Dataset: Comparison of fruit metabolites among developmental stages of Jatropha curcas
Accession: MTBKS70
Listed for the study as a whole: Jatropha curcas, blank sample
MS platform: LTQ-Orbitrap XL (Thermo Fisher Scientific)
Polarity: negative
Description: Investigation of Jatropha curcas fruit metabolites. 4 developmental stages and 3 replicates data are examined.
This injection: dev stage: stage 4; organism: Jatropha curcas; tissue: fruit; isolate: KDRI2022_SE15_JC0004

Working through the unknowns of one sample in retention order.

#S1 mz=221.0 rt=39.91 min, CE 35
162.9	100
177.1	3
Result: Tentative composition C8H5Cl2O3-. What was isolated is the M+2 isotope of that ion.

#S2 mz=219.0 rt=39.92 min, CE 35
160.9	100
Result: Tentative composition C8H5Cl2O3-.

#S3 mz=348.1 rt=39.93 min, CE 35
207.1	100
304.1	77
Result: Tentative composition C16H18N3O4S-. A better scan would help confirm this.

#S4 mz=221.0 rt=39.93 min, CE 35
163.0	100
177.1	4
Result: Ion formula C8H5Cl2O3-; adduct and structure open. What was isolated is the M+2 isotope of that ion.

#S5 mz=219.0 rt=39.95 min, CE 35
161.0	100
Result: Tentative composition C8H5Cl2O3-.

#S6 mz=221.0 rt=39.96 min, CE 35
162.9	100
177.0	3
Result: Tentative composition C8H5Cl2O3-. What was isolated is the M+2 isotope of that ion.

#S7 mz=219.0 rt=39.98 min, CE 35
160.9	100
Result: Tentative composition C8H5Cl2O3-. A better scan would help confirm this.

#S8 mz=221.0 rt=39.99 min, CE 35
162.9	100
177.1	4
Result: Tentative composition C8H5Cl2O3-. What was isolated is the M+2 isotope of that ion.

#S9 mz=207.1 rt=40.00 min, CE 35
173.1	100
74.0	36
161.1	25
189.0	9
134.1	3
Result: Tentative composition C10H11N2OS-. May be an in-source fragment.

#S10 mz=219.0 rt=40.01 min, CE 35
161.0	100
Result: Tentative composition C8H5Cl2O3-. A better scan would help confirm this.

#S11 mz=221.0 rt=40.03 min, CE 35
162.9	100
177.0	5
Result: Ion formula C8H5Cl2O3-; adduct and structure open. What was isolated is the M+2 isotope of that ion.

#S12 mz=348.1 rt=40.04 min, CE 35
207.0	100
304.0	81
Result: Tentatively Ampicillin, CC1(C)SC2C(NC(=O)C(N)c3ccccc3)C(=O)N2C1C(=O)O or a related isomer (C16H19N3O4S, [M-H]-). A better scan would help confirm this.
Chance of each structure for C16H19N3O4S [M-H]-: Ampicillin, CC1(C)SC2C(NC(=O)C(N)c3ccccc3)C(=O)N2C1C(=O)O: 56%; CC1(C)SC2CN(NC(=O)Cc3ccccc3)C(=O)N2C1C(=O)O: 6%; Penicillin T, CC1(C)SC2C(NC(=O)Cc3ccc(N)cc3)C(=O)N2C1C(=O)O: 6%; cephradine, CC1=C(C(=O)O)N2C(=O)C(NC(=O)C(N)C3=CCC=CC3)C2SC1: 4%; not listed: 28%

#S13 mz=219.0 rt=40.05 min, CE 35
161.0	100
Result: Ion formula C8H5Cl2O3-; adduct and structure open. A better scan would help confirm this.

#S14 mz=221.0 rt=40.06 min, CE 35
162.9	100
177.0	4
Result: Tentative composition C8H5Cl2O3-. What was isolated is the M+2 isotope of that ion.

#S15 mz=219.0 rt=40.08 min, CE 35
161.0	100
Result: Tentatively 2,4-Dichlorophenoxyacetic acid, O=C(O)COc1ccc(Cl)cc1Cl or a related isomer (C8H6Cl2O3, [M-H]-).
Chance of each structure for C8H6Cl2O3 [M-H]-: 2,4-Dichlorophenoxyacetic acid, O=C(O)COc1ccc(Cl)cc1Cl: 35%; not listed: 65%

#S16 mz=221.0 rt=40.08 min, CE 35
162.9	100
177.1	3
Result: Tentative composition C8H5Cl2O3-. What was isolated is the M+2 isotope of that ion.

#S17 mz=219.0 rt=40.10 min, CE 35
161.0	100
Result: Tentative composition C8H5Cl2O3-.

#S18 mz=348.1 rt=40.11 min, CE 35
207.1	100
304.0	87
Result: Tentatively Ampicillin, CC1(C)SC2C(NC(=O)C(N)c3ccccc3)C(=O)N2C1C(=O)O or a related isomer (C16H19N3O4S, [M-H]-). A better scan would help confirm this.
Chance of each structure for C16H19N3O4S [M-H]-: Ampicillin, CC1(C)SC2C(NC(=O)C(N)c3ccccc3)C(=O)N2C1C(=O)O: 56%; CC1(C)SC2CN(NC(=O)Cc3ccccc3)C(=O)N2C1C(=O)O: 6%; Penicillin T, CC1(C)SC2C(NC(=O)Cc3ccc(N)cc3)C(=O)N2C1C(=O)O: 6%; cephradine, CC1=C(C(=O)O)N2C(=O)C(NC(=O)C(N)C3=CCC=CC3)C2SC1: 4%; not listed: 28%

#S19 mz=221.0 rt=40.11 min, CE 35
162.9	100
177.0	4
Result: Tentative composition C8H5Cl2O3-. What was isolated is the M+2 isotope of that ion.

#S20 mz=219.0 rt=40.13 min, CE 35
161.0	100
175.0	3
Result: Ion formula C8H5Cl2O3-; adduct and structure open.

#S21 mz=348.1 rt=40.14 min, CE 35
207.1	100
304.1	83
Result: Tentatively Ampicillin, CC1(C)SC2C(NC(=O)C(N)c3ccccc3)C(=O)N2C1C(=O)O or a related isomer (C16H19N3O4S, [M-H]-). A better scan would help confirm this.
Chance of each structure for C16H19N3O4S [M-H]-: Ampicillin, CC1(C)SC2C(NC(=O)C(N)c3ccccc3)C(=O)N2C1C(=O)O: 56%; CC1(C)SC2CN(NC(=O)Cc3ccccc3)C(=O)N2C1C(=O)O: 6%; Penicillin T, CC1(C)SC2C(NC(=O)Cc3ccc(N)cc3)C(=O)N2C1C(=O)O: 6%; cephradine, CC1=C(C(=O)O)N2C(=O)C(NC(=O)C(N)C3=CCC=CC3)C2SC1: 4%; not listed: 28%

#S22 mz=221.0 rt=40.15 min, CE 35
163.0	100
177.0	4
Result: Ion formula C8H5Cl2O3-; adduct and structure open. What was isolated is the M+2 isotope of that ion.

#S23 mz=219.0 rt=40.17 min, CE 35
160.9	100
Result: Ion formula C8H5Cl2O3-; adduct and structure open. A better scan would help confirm this.

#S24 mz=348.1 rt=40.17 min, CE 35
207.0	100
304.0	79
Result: Tentatively Ampicillin, CC1(C)SC2C(NC(=O)C(N)c3ccccc3)C(=O)N2C1C(=O)O or a related isomer (C16H19N3O4S, [M-H]-). A better scan would help confirm this.
Chance of each structure for C16H19N3O4S [M-H]-: Ampicillin, CC1(C)SC2C(NC(=O)C(N)c3ccccc3)C(=O)N2C1C(=O)O: 56%; CC1(C)SC2CN(NC(=O)Cc3ccccc3)C(=O)N2C1C(=O)O: 6%; Penicillin T, CC1(C)SC2C(NC(=O)Cc3ccc(N)cc3)C(=O)N2C1C(=O)O: 6%; cephradine, CC1=C(C(=O)O)N2C(=O)C(NC(=O)C(N)C3=CCC=CC3)C2SC1: 4%; not listed: 28%

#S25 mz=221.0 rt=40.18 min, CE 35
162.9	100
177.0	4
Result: Tentative composition C8H5Cl2O3-. What was isolated is the M+2 isotope of that ion.
